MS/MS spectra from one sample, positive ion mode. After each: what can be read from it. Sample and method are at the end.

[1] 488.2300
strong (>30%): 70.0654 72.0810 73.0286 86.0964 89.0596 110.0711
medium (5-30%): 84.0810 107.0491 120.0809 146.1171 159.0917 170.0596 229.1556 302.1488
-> Low-mass fragments fit 159.0917 C10H11N2+, 120.0809 C8H10N+, 110.0711 C5H8N3+, 107.0491 C7H7O+, 89.0596 C4H9O2+, 86.0964 C5H12N+, 84.0810 C5H10N+, 73.0286 C3H5O2+, 72.0810 C4H10N+, 70.0654 C4H8N+. Often a marker: 120.0809 (phenylalanine immonium), 110.0711 (histidine immonium), 89.0596 (polyethylene glycol unit); isomers are possible. Retention time: 2.6 min.

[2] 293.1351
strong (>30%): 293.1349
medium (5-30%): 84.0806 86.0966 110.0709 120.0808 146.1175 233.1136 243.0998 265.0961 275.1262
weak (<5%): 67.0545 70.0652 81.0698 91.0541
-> Precursor loses C2H4O2 to 233.1136. Formula candidates: C12H17N6O3+ (score 0.87, explains 85%). The first would be C12H16N6O3 as [M+H]+. If C12H17N6O3+: assigned ions: 243.0998 C11H11N6O+, 233.1136 C10H13N6O+, 120.0808 C8H10N+, 110.0709 C5H8N3+, 91.0541 C7H7+, 86.0966 C5H12N+, 84.0806 C5H10N+, 81.0698 C6H9+, 70.0652 C4H8N+, 67.0545 C5H7+. Retention time: 2.6 min.

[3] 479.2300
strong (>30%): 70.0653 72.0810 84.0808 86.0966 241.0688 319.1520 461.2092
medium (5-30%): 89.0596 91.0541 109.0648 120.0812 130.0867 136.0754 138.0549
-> Low-mass fragments fit 138.0549 C7H8NO2+, 136.0754 C8H10NO+, 130.0867 C6H12NO2+, 120.0812 C8H10N+, 109.0648 C7H9O+, 91.0541 C7H7+, 89.0596 C4H9O2+, 86.0966 C5H12N+, 84.0808 C5H10N+, 72.0810 C4H10N+, 70.0653 C4H8N+. Often a marker: 120.0812 (phenylalanine immonium), 86.0966 (leucine or isoleucine immonium), 84.0808 (lysine or pipecolate immonium); isomers are possible. Retention time: 2.6 min.

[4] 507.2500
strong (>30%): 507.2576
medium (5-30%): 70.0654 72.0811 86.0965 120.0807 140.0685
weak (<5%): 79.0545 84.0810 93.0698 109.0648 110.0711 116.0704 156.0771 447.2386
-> Low-mass fragments fit 120.0807 C8H10N+, 116.0704 C5H10NO2+, 110.0711 C5H8N3+, 109.0648 C7H9O+, 93.0698 C7H9+, 86.0965 C5H12N+, 84.0810 C5H10N+, 79.0545 C6H7+, 72.0811 C4H10N+, 70.0654 C4H8N+. Often a marker: 120.0807 (phenylalanine immonium), 110.0711 (histidine immonium), 84.0810 (lysine or pipecolate immonium); isomers are possible. Retention time: 2.6 min.

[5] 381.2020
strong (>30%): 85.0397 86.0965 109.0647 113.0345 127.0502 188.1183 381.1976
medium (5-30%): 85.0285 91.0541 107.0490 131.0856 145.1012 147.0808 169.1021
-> Low-mass fragments fit 145.1012 C11H13+, 131.0856 C10H11+, 127.0502 C5H7N2O2+, 113.0345 C4H5N2O2+, 109.0647 C7H9O+, 107.0490 C7H7O+, 91.0541 C7H7+, 86.0965 C5H12N+, 85.0397 C3H5N2O+, 85.0285 C4H5O2+. Often a marker: 91.0541 (benzyl or tropylium), 86.0965 (leucine or isoleucine immonium); isomers are possible. Formula candidates: C19H29N2O6+ (score 0.29, explains 90%). Retention time: 2.6 min.

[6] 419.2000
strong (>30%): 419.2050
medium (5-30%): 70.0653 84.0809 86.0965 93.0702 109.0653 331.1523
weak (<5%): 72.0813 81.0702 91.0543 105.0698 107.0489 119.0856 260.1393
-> Low-mass fragments fit 119.0856 C9H11+, 109.0653 C7H9O+, 107.0489 C7H7O+, 105.0698 C8H9+, 93.0702 C7H9+, 91.0543 C7H7+, 86.0965 C5H12N+, 84.0809 C5H10N+, 81.0702 C6H9+, 72.0813 C4H10N+, 70.0653 C4H8N+. Often a marker: 91.0543 (benzyl or tropylium), 84.0809 (lysine or pipecolate immonium), 70.0653 (proline immonium); isomers are possible. Retention time: 2.6 min.

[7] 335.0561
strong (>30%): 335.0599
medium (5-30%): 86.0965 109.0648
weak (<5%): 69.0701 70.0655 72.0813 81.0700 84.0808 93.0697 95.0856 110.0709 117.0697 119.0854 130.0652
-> Low-mass fragments fit 130.0652 C9H8N+, 119.0854 C9H11+, 117.0697 C9H9+, 110.0709 C5H8N3+, 109.0648 C7H9O+, 95.0856 C7H11+, 93.0697 C7H9+, 86.0965 C5H12N+, 84.0808 C5H10N+, 81.0700 C6H9+, 72.0813 C4H10N+, 70.0655 C4H8N+, 69.0701 C5H9+. Often a marker: 130.0652 (indole methylene), 110.0709 (histidine immonium), 86.0965 (leucine or isoleucine immonium); isomers are possible. Retention time: 2.6 min.

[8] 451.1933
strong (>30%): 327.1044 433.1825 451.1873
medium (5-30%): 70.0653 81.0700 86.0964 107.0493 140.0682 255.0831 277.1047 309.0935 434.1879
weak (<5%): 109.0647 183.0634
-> Precursor loses H2O to 433.1825. Low-mass fragments fit 109.0647 C7H9O+, 107.0493 C7H7O+, 86.0964 C5H12N+, 81.0700 C6H9+, 70.0653 C4H8N+. Often a marker: 86.0964 (leucine or isoleucine immonium), 70.0653 (proline immonium); isomers are possible. Retention time: 2.6 min.

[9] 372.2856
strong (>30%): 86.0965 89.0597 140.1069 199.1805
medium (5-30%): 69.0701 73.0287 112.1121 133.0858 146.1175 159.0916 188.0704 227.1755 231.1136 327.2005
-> Ion formula probably C19H38N3O4+. Estimated probability 0.56. Retention time: 2.6 min.
Peak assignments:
  227.1755: C12H23N2O2+
  199.1805: C11H23N2O+
  188.0704: C11H10NO2+
  159.0916: C10H11N2+
  146.1175: C7H16NO2+
  140.1069: C8H14NO+
  112.1121: C7H14N+
  86.0965: C5H12N+
  73.0287: C3H5O2+
  69.0701: C5H9+

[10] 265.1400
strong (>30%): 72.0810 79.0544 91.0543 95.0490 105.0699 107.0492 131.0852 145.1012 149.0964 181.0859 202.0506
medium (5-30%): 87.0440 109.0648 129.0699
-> Low-mass fragments fit 109.0648 C7H9O+, 95.0490 C6H7O+, 87.0440 C4H7O2+, 79.0544 C6H7+, 72.0810 C4H10N+. Retention time: 2.6 min.

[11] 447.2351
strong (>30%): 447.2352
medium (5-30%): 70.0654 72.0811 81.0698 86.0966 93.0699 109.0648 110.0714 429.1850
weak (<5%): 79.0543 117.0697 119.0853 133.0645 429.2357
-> Low-mass fragments fit 119.0853 C9H11+, 117.0697 C9H9+, 110.0714 C5H8N3+, 109.0648 C7H9O+, 93.0699 C7H9+, 86.0966 C5H12N+, 81.0698 C6H9+, 79.0543 C6H7+, 72.0811 C4H10N+, 70.0654 C4H8N+. Often a marker: 110.0714 (histidine immonium), 86.0966 (leucine or isoleucine immonium), 70.0654 (proline immonium); isomers are possible. Retention time: 2.7 min.

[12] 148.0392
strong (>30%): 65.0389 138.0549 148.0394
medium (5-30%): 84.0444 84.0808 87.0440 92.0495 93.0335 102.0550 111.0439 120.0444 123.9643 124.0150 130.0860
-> C8H6NO2+; most likely C8H5NO2 as [M+H]+. No structure assigned. Retention time: 2.7 min.

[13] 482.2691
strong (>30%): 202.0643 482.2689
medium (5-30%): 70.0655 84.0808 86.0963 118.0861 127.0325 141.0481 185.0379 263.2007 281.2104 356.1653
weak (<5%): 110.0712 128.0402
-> Low-mass fragments fit 118.0861 C5H12NO2+, 86.0963 C5H12N+, 84.0808 C5H10N+, 70.0655 C4H8N+. Often a marker: 86.0963 (leucine or isoleucine immonium); isomers are possible. Retention time: 2.7 min.

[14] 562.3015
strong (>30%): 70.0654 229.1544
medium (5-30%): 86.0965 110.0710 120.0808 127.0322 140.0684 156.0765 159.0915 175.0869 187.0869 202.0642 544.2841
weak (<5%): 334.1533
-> C31H40N5O5+; most likely C31H39N5O5 as [M+H]+. No structure assigned. Estimated probability 0.78. Retention time: 2.7 min.
Ranked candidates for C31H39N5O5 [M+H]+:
  CCC(C)C(NC(=O)C1CCCN1C(=O)C(Cc1c[nH]c2ccccc12)NC(=O)C(N)Cc1ccccc1)C(=O)O (in silico) 6%
  CC(C)CC(N)C(=O)NC(Cc1c[nH]c2ccccc12)C(=O)N1CCCC1C(=O)NC(Cc1ccccc1)C(=O)O 5%
  CC(C)CC(NC(=O)C1CCCN1C(=O)C(Cc1c[nH]c2ccccc12)NC(=O)C(N)Cc1ccccc1)C(=O)O (in silico) 4%
  none of these 85%
Peak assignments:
  229.1544: C11H21N2O3+
  202.0642: C15H8N+
  187.0869: C11H11N2O+
  175.0869: C10H11N2O+
  159.0915: C10H11N2+
  156.0765: C6H10N3O2+
  120.0808: C8H10N+
  110.0710: C5H8N3+
  86.0965: C5H12N+
  70.0654: C4H8N+

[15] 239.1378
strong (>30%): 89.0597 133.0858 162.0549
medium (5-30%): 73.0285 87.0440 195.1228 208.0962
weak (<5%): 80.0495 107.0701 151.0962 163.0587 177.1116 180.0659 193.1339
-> C12H19N2O3+; most likely C12H18N2O3 as [M+H]+. No structure assigned. Estimated probability 0.81. Retention time: 2.7 min.
Ranked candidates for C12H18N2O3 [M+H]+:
  Secobarbital, C=CCC1(C(C)CCC)C(O)=NC(=O)N=C1O 14%
  none of these 86%
Peak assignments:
  208.0962: C11H14NO3+ (CH5N lost)
  162.0549: C9H8NO2+ (C3H11NO lost)
  107.0701: C4H11O3+
  87.0440: C4H7O2+
  73.0285: C3H5O2+

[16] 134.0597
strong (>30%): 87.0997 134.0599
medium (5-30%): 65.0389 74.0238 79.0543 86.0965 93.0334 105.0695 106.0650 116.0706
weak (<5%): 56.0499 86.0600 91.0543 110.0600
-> Ion formula probably C8H8NO+. Possibly formed in the source. Retention time: 2.7 min.

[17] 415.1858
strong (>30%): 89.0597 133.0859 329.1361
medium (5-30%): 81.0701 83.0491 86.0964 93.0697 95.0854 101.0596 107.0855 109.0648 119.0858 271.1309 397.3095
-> Low-mass fragments fit 133.0859 C6H13O3+, 119.0858 C9H11+, 109.0648 C7H9O+, 107.0855 C8H11+, 101.0596 C5H9O2+, 95.0854 C7H11+, 93.0697 C7H9+, 89.0597 C4H9O2+, 86.0964 C5H12N+, 83.0491 C5H7O+, 81.0701 C6H9+. Often a marker: 133.0859 (polyethylene glycol unit), 89.0597 (polyethylene glycol unit), 86.0964 (leucine or isoleucine immonium); isomers are possible. Retention time: 2.8 min.

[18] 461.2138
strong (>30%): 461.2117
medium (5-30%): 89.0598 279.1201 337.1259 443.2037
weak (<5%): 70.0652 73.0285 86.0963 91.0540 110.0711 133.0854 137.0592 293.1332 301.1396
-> Precursor loses H2O to 443.2037. Formula candidates: C21H29N6O6+ (score 0.76, explains 100%). The first would be C21H28N6O6 as [M+H]+. If C21H29N6O6+: fragment formulas: 443.2037 C21H27N6O5+, 337.1259 C13H17N6O5+, 279.1201 C11H15N6O3+, 137.0592 C8H9O2+, 110.0711 C5H8N3+, 91.0540 C7H7+, 86.0963 C5H12N+, 73.0285 C3H5O2+, 70.0652 C4H8N+. Retention time: 2.8 min.

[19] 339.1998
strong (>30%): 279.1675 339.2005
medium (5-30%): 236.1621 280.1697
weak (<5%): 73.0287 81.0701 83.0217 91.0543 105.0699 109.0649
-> Ion formula probably C14H28N4NaO4+. Estimated probability 0.72. Retention time: 2.8 min.
Ranked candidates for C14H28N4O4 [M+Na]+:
  CC1(C)COC(CCNC(CCCN=C(N)N)C(=O)O)OC1 7%
  CCCCCC(O)CC(=O)NC(CCCNC(=N)N)C(=O)O (in silico) 3%
  CC(C)CCC(O)CC(=O)NC(CCCNC(=N)N)C(=O)O (in silico) 3%
  none of these 87%
Peak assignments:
  339.2005: precursor
  279.1675: C13H24N2NaO3+ (CH4N2O lost)
  236.1621: C12H23NNaO2+
  109.0649: C7H9O+

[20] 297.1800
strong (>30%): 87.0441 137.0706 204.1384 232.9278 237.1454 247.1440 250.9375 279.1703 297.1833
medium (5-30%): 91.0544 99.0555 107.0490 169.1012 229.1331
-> Ion formula probably C15H25N2O4+. Estimated probability 0.55. Retention time: 2.8 min.
Ranked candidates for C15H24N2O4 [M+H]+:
  CC1CCC2C(C)C(=O)N(N)C3OC4(C)CCC1C23OO4 39%
  none of these 61%
Peak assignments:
  297.1833: precursor
  279.1703: C15H23N2O3+ (H2O lost)
  247.1440: C14H19N2O2+ (CH6O2 lost)
  229.1331: C14H17N2O+ (CH8O3 lost)
  204.1384: C13H18NO+ (C2H7NO3 lost)
  169.1012: C13H13+
  137.0706: C7H9N2O+
  107.0490: C7H7O+
  99.0555: C4H7N2O+
  91.0544: C7H7+
  87.0441: C4H7O2+

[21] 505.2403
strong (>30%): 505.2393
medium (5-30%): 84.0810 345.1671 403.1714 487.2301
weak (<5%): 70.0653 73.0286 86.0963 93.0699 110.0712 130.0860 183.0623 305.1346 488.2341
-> Precursor loses H2O to 487.2301. Low-mass fragments fit 130.0860 C6H12NO2+, 110.0712 C5H8N3+, 93.0699 C7H9+, 86.0963 C5H12N+, 84.0810 C5H10N+, 73.0286 C3H5O2+, 70.0653 C4H8N+. Often a marker: 86.0963 (leucine or isoleucine immonium), 84.0810 (lysine or pipecolate immonium); isomers are possible. Formula candidates: C23H33N6O7+ (score 0.22, explains 97%). Retention time: 2.8 min.

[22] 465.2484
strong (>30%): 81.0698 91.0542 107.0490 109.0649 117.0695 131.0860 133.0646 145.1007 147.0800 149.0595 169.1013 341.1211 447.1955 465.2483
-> Low-mass fragments fit 169.1013 C13H13+, 145.1007 C11H13+, 131.0860 C10H11+, 117.0695 C9H9+, 109.0649 C7H9O+, 107.0490 C7H7O+, 91.0542 C7H7+, 81.0698 C6H9+. Often a marker: 91.0542 (benzyl or tropylium); isomers are possible. Formula candidates: C26H33N4O4+ (score 0.10, explains 90%). Retention time: 2.9 min.

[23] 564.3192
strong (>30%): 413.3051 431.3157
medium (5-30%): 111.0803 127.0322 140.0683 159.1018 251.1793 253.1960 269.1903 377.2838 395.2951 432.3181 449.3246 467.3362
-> Ion formula probably C27H50NO9S+. Retention time: 2.9 min.

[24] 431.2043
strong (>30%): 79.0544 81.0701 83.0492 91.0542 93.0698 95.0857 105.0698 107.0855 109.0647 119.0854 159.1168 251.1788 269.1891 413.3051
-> Low-mass fragments fit 159.1168 C12H15+, 119.0854 C9H11+, 109.0647 C7H9O+, 107.0855 C8H11+, 105.0698 C8H9+, 95.0857 C7H11+, 93.0698 C7H9+, 91.0542 C7H7+, 83.0492 C5H7O+, 81.0701 C6H9+, 79.0544 C6H7+. Often a marker: 91.0542 (benzyl or tropylium); isomers are possible. Retention time: 2.9 min.

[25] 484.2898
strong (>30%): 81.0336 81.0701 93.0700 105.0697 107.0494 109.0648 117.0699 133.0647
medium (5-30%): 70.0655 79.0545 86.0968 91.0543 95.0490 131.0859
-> Ion formula probably C25H42NO8+. Estimated probability 0.77. Retention time: 2.9 min.
Peak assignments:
  133.0647: C9H9O+
  131.0859: C10H11+
  117.0699: C9H9+
  109.0648: C7H9O+
  107.0494: C7H7O+
  105.0697: C8H9+
  95.0490: C6H7O+
  93.0700: C7H9+
  91.0543: C7H7+
  86.0968: C5H12N+
  81.0701: C6H9+
  81.0336: C5H5O+
  79.0545: C6H7+
  70.0655: C4H8N+

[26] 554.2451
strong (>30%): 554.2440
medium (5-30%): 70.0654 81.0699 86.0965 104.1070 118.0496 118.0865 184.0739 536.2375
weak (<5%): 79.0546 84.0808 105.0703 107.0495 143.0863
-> Low-mass fragments fit 118.0865 C5H12NO2+, 118.0496 C4H8NO3+, 107.0495 C7H7O+, 105.0703 C8H9+, 104.1070 C5H14NO+, 86.0965 C5H12N+, 84.0808 C5H10N+, 81.0699 C6H9+, 79.0546 C6H7+, 70.0654 C4H8N+. Often a marker: 104.1070 (choline), 84.0808 (lysine or pipecolate immonium), 70.0654 (proline immonium); isomers are possible. Formula candidates: C27H37N3NaO8+ (score 0.13, explains 95%). Retention time: 2.9 min.

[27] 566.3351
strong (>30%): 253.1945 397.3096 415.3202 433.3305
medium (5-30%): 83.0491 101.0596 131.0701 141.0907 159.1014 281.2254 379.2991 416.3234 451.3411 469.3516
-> Composition C27H52NO9S+; not identified further. Retention time: 2.9 min.

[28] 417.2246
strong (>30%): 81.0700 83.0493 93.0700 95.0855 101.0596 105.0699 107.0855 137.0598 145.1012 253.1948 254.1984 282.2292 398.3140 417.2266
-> Ion formula probably C22H34NaO6+. Another ion of the same compound would help confirm this. Estimated probability 0.84. Retention time: 2.9 min.
Peak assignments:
  417.2266: precursor
  253.1948: C19H25+
  145.1012: C11H13+
  137.0598: C8H9O2+
  107.0855: C8H11+
  105.0699: C8H9+
  101.0596: C5H9O2+
  95.0855: C7H11+
  93.0700: C7H9+
  83.0493: C5H7O+
  81.0700: C6H9+

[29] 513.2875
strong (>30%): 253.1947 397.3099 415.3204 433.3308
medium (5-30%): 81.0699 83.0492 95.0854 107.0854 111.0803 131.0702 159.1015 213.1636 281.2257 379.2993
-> [M+H-2H2O]+ of C27H48O9S; a weak lead is 5beta-scymnol sulfate, CC(CCC(O)C(CO)COS(=O)(=O)O)C1CCC2C3C(O)CC4CC(O)CCC4(C)C3CC(O)C12C or something close to it. Class: Steroids and steroid derivatives. Estimated probability 0.51. Retention time: 2.9 min.
Ranked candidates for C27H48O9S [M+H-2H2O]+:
  5beta-scymnol sulfate, CC(CCC(O)C(CO)COS(=O)(=O)O)C1CCC2C3C(O)CC4CC(O)CCC4(C)C3CC(O)C12C 39%
  none of these 61%
Peak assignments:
  433.3308: C27H45O4+ (SO3 lost)
  415.3204: C27H43O3+ (H2O4S lost)
  281.2257: C21H29+
  253.1947: C19H25+
  213.1636: C16H21+
  159.1015: C8H15O3+
  131.0702: C6H11O3+
  111.0803: C7H11O+
  107.0854: C8H11+
  95.0854: C7H11+
  83.0492: C5H7O+
  81.0699: C6H9+

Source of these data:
Source given for the study: environmental samples
MS platform: Q Exactive
Preparation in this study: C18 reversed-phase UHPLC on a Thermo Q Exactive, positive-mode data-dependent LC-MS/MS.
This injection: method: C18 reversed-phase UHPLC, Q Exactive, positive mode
Dataset: EMP 500 Metabolomics
Keywords: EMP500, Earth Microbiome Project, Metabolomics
